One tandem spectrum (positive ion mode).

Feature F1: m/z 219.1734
81.0699(47) C6H9+
82.9448(253)
95.0852(62) C7H11+
105.0054(41)
105.0697(112) C8H9+
109.1011(51) C8H13+
119.0853(104) C9H11+
121.1006(83) C9H13+ (C6H10O lost)
122.8364(48)
133.1007(97) C10H13+ (C5H10O lost)
135.1163(49) C10H15+ (C5H8O lost)
145.1003(76) C11H13+ (C4H10O lost)
146.9618(47)
149.0226(637)
159.1164(116) C12H15+ (C3H8O lost)
161.1324(79) C12H17+ (C3H6O lost)
163.1118(56) C11H15O+ (C4H8 lost)
175.1479(348) C13H19+ (C2H4O lost)
201.1628(305) C15H21+ (H2O lost)
203.1428(61) C14H19O+ (CH4 lost)
219.1736(1000) C15H23O+ precursor
Best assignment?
Ion formula C15H23O+; adduct and structure open. Estimated probability 1.00. Eluted at 10.5 min.

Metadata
Mass spectrometer: Q Exactive
Study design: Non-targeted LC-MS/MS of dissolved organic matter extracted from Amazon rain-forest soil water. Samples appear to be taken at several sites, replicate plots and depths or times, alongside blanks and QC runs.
Run type: blank
Method: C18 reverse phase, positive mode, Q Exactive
Study: Soil DOM
Accession: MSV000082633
